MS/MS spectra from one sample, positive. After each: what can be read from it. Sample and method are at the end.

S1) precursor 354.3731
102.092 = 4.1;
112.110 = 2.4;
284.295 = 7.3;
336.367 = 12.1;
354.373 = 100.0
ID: Ion formula C23H48NO+; adduct and structure open. Elutes at 11.0 min.

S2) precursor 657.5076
141.128 = 2.5 C9H17O+;
263.236 = 1.6 C18H31O+;
299.258 = 1.6 C18H35O3+;
321.238 = 1.9 C18H34NaO3+;
331.262 = 5.0 C22H35O2+;
341.305 = 15.9 C21H41O3+;
342.310 = 3.0;
355.285 = 7.3;
356.282 = 1.3;
603.537 = 1.4;
621.544 = 4.0;
622.551 = 2.9;
639.555 = 2.0;
657.507 = 100.0 precursor
ID: Ion formula probably C39H70NaO6+. Elutes at 11.1 min.

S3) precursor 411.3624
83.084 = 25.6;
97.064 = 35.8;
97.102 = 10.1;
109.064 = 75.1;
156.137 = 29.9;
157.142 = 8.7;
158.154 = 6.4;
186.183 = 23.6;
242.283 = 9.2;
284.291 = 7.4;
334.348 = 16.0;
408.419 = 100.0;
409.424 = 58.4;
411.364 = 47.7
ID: Ion formula C29H47O+; adduct and structure open. A better scan would help confirm this. Elutes at 11.1 min.

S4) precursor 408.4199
81.069 = 2.6 C6H9+;
83.085 = 6.6 C6H11+;
97.064 = 10.2 C6H9O+;
109.064 = 12.5 C7H9O+;
156.138 = 23.2 C9H18NO+;
157.140 = 4.1;
158.152 = 6.2;
172.168 = 2.7 C10H22NO+;
186.188 = 2.9;
308.332 = 5.9;
324.326 = 2.7;
334.346 = 8.9 C23H44N+ (loss of C4H10O);
390.408 = 5.2 C27H52N+ (loss of H2O);
408.420 = 100.0 precursor
ID: Ion formula probably C27H54NO+. (p = 0.90). Elutes at 11.1 min.

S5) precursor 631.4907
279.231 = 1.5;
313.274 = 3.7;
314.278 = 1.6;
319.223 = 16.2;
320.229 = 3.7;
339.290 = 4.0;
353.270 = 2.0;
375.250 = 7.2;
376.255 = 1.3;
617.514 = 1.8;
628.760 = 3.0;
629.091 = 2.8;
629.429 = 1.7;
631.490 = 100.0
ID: Ion formula probably C37H68NaO6+. A better scan would help confirm this. Elutes at 11.2 min.

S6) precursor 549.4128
127.109 = 3.7;
155.140 = 4.1;
271.190 = 11.1 C15H27O4+;
293.170 = 3.7 C15H26NaO4+;
299.219 = 6.4 C15H32NaO4+;
300.224 = 3.1;
305.141 = 2.9;
355.284 = 6.0 C21H39O4+ (loss of C10H19NaO2);
383.313 = 4.3;
405.297 = 2.2 C23H42NaO4+ (loss of C8H16O2);
439.378 = 17.7 C27H51O4+ (loss of C4H7NaO2);
440.382 = 6.1;
461.362 = 3.8 C29H49O4+ (loss of C2H9NaO2);
549.411 = 100.0 precursor
ID: Ion formula probably C31H58NaO6+. Elutes at 11.3 min.

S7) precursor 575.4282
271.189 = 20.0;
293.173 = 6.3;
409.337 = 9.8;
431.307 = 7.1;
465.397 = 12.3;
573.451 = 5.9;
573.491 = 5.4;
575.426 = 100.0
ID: Ion formula C33H60NaO6+; adduct and structure open. A better scan would help confirm this. Elutes at 11.3 min.

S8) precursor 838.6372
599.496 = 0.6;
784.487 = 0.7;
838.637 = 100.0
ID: Ion formula probably C46H89NNaO10+. A better scan would help confirm this. Elutes at 11.4 min.

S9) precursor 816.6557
262.252 = 29.0 C18H32N+;
263.242 = 10.4;
280.263 = 31.5 C18H34NO+;
281.262 = 5.8;
298.274 = 19.0 C18H36NO2+;
356.347 = 10.9;
618.578 = 17.3 C40H76NO3+ (loss of C6H14O7);
619.583 = 7.3;
636.591 = 100.0 C40H78NO4+ (loss of C6H12O6);
637.597 = 43.6;
638.591 = 6.9;
654.603 = 53.6 C40H80NO5+ (loss of C6H10O5);
655.605 = 24.7;
656.615 = 6.0 C40H82NO5+ (loss of C6H8O5)
ID: A weak lead: HexCer 40:1;O4, C46H89NO10, [M+H]+. (p = 0.67). Elutes at 11.4 min.

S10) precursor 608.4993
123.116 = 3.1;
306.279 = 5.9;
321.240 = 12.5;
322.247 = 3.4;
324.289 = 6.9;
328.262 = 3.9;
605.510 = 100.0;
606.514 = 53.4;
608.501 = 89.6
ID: Ion formula C38H67NNaO3+; adduct and structure open. This ion alone may not settle the call. Some main peaks are unassigned, so the spectrum may be mixed. Elutes at 11.4 min.

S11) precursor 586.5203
95.085 = 7.6 C7H11+;
111.117 = 7.8 C8H15+;
141.127 = 14.3 C9H17O+;
175.147 = 9.1 C13H19+;
245.227 = 17.1;
253.254 = 9.5;
263.237 = 16.9;
281.248 = 12.6;
299.259 = 21.6 C21H33N+•;
306.279 = 100.0 C20H36NO+;
307.282 = 33.2;
308.291 = 12.6;
324.287 = 19.3 C20H38NO2+;
325.295 = 8.1
ID: C38H68NO3+; most likely C38H67NO3 as [M+H]+. No structure assigned. Class: Fatty Acyls. A better scan would help confirm this. (p = 0.84). Elutes at 11.4 min.
Ranked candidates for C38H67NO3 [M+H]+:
  CCCCCC=CCC=CCCCCCCCC(=O)NCCOC(=O)CCCCCCCC=CCC=CCCCCC (in silico) 14%
  CCCCCC=CCC=CCCCCCCCC(=O)N(CCO)C(=O)CCCCCCCC=CCC=CCCCCC 11%
  other 75%

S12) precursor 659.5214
179.141 = 0.9;
303.232 = 1.0 C20H31O2+;
305.247 = 3.7 C20H33O2+;
306.251 = 1.5;
321.240 = 2.2 C20H33O3+;
322.245 = 0.7;
337.272 = 0.6 C21H37O3+;
339.292 = 0.6;
377.269 = 1.0 C23H37O4+;
659.522 = 100.0 precursor
ID: Ion formula probably C39H72NaO6+. Elutes at 11.5 min.

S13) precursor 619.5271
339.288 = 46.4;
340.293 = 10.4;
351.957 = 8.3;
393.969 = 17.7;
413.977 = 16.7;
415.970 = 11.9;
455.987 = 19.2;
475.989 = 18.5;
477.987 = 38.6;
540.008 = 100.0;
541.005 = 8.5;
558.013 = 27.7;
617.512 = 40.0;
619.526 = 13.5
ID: Ion formula probably C39H71O5+. Some main peaks are unassigned, so the spectrum may be mixed. Elutes at 11.7 min.

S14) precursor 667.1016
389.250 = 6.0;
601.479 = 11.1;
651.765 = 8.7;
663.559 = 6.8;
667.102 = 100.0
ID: Likely inorganic or metal-containing ion. A better scan would help confirm this. (p = 0.69). Elutes at 11.7 min.

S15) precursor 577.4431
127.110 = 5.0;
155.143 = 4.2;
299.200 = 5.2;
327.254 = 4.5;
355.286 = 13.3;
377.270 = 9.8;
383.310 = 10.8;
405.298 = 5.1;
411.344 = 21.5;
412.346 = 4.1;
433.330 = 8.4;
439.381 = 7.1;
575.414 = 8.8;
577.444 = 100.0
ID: Ion formula C33H62NaO6+; adduct and structure open. This ion alone may not settle the call. Elutes at 11.7 min.

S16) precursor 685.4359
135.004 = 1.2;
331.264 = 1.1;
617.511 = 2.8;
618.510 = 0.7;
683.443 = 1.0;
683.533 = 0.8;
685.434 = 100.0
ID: Ion formula probably C42H63NaO4P+. This ion alone may not settle the call. Elutes at 11.8 min.

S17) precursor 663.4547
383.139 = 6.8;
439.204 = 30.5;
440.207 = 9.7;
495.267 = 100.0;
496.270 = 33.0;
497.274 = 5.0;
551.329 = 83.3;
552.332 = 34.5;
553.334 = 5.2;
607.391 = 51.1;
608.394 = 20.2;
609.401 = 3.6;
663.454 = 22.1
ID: Ion formula C42H64O4P+; adduct and structure open. Elutes at 11.8 min.

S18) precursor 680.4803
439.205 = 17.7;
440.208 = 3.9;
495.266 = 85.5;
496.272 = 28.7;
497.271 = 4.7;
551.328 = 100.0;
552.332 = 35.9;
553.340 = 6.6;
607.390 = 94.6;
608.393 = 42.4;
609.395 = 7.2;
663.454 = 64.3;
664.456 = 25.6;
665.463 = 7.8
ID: Likely Tris(2,4-di-tert-butylphenyl)phosphate, CC(C)(C)c1ccc(OP(=O)(Oc2ccc(C(C)(C)C)cc2C(C)(C)C)Oc2ccc(C(C)(C)C)cc2C(C)(C)C)c(C(C)(C)C)c1 (C42H63O4P, [M+NH4]+). Elutes at 11.8 min.

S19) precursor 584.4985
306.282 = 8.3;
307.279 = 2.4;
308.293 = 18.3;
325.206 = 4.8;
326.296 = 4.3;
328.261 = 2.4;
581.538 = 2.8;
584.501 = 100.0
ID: Ion formula probably C36H67NNaO3+. This ion alone may not settle the call. Elutes at 11.9 min.

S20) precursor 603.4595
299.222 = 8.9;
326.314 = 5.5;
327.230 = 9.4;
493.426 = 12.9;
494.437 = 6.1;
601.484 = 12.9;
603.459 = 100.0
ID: Ion formula C35H64NaO6+; adduct and structure open. A better scan would help confirm this. Elutes at 11.9 min.

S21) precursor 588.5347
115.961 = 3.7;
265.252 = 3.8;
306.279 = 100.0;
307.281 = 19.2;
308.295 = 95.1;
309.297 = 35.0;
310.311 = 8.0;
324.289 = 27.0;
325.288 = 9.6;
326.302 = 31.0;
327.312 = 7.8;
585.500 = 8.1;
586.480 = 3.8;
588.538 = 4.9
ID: C38H70NO3+; most likely C38H69NO3 as [M+H]+. No structure assigned. Elutes at 11.9 min.

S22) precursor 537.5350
281.294 = 21.3 C18H37N2+;
282.279 = 100.0 C18H36NO+;
283.284 = 20.4;
284.286 = 3.4;
299.305 = 24.5 C18H39N2O+;
300.306 = 3.4;
537.535 = 4.1 precursor
ID: [M+H]+ of C34H68N2O2; a weak lead is N-[2-(hexadecanoylamino)ethyl]hexadecanamide, CCCCCCCCCCCCCCCC(=O)NCCNC(=O)CCCCCCCCCCCCCCC or something close to it. Class: Fatty Acyls. (p = 0.68). Elutes at 12.0 min.
Ranked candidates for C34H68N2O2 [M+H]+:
  N-[2-(hexadecanoylamino)ethyl]hexadecanamide, CCCCCCCCCCCCCCCC(=O)NCCNC(=O)CCCCCCCCCCCCCCC 68%
  other 32%

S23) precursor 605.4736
127.109 = 3.5;
183.175 = 5.2;
327.246 = 2.0;
355.284 = 2.0 C21H39O4+;
383.316 = 17.3 C23H43O4+;
384.318 = 5.6;
405.296 = 10.3 C23H42NaO4+;
411.344 = 2.3;
433.323 = 2.8;
439.377 = 10.4 C27H51O4+ (loss of C8H15NaO2);
440.374 = 3.4;
461.363 = 6.7;
462.359 = 2.2;
605.474 = 100.0 precursor
ID: C35H66NaO6+; most likely C35H66O6 as [M+Na]+. No structure assigned. Class: Glycerolipids. A better scan would help confirm this. (p = 0.91). Elutes at 12.4 min.

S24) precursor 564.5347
282.279 = 98.9 C18H36NO+;
283.280 = 19.9;
300.291 = 31.0;
301.290 = 8.8;
308.295 = 100.0 C20H38NO+;
309.298 = 21.3;
326.305 = 28.2 C20H40NO2+;
327.308 = 4.0;
561.396 = 3.3
ID: C36H70NO3+; most likely C36H69NO3 as [M+H]+. No structure assigned. Class: Fatty Acyls. (p = 0.90). Elutes at 12.5 min.
Ranked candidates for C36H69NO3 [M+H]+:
  N-hexadecanoyl-N-(2-hydroxyethyl)octadec-9-enamide, CCCCCCCCC=CCCCCCCCC(=O)N(CCO)C(=O)CCCCCCCCCCCCCCC 19%
  CCCCCCCCC=CCCCCCCCC(=O)NCCOC(=O)CCCCCCCCCCCCCCC (in silico) 10%
  CCCCCCCCC=CCCCCCCCC(=O)OCCNC(=O)CCCCCCCCCCCCCCC (in silico) 7%
  other 64%

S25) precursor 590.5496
308.294 = 100.0 C20H38NO+;
309.296 = 19.2;
310.306 = 7.9;
326.305 = 36.6 C20H40NO2+;
327.310 = 9.8
ID: [M+H]+ of C38H71NO3; a weak lead is 2-[(9Z)-octadecenoylamino]ethyl (9Z)-octadecenoate, CCCCCCCCC=CCCCCCCCC(=O)NCCOC(=O)CCCCCCCC=CCCCCCCCC or something close to it. Class: Fatty Acyls. (p = 0.60). Elutes at 12.6 min.
Ranked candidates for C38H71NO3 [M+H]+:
  2-[(9Z)-octadecenoylamino]ethyl (9Z)-octadecenoate, CCCCCCCCC=CCCCCCCCC(=O)NCCOC(=O)CCCCCCCC=CCCCCCCCC 60%
  other 40%

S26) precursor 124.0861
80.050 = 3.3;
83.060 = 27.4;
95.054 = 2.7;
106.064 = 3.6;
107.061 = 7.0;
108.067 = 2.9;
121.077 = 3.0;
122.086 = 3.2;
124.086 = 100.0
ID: Low-mass fragments fit 107.061 C6H7N2+, 83.060 C4H7N2+, 80.050 C5H6N+. Formula: undetermined. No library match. Elutes at 13.2 min.

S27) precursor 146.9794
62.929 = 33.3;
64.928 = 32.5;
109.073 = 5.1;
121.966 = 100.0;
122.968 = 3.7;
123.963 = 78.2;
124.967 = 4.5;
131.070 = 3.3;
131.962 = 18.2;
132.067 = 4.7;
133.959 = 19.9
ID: Likely inorganic or metal-containing ion. (p = 0.80). Elutes at 13.2 min.

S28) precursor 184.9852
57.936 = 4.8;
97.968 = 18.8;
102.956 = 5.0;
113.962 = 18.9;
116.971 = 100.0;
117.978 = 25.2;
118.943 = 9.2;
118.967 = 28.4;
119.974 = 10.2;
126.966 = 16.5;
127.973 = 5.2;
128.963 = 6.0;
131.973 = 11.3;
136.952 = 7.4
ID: Likely inorganic or metal-containing ion. (p = 0.80). Elutes at 13.2 min.

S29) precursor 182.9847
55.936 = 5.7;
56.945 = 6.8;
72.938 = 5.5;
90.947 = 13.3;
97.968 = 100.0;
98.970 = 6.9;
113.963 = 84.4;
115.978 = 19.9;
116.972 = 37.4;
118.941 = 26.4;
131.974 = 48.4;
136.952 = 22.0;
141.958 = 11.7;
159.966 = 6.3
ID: Likely inorganic or metal-containing ion. (p = 0.80). Elutes at 13.3 min.

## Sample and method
Source given for the study: food metagenome
MS platform: maXis
Method: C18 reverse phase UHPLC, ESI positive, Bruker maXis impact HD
Material: Chocolate_sweet_or_dark_with_almonds
Extract: ethanol-water (19:1)
Setting: solid material, frozen
Title: GFOP - Food - Beverage - Data set 1
Repository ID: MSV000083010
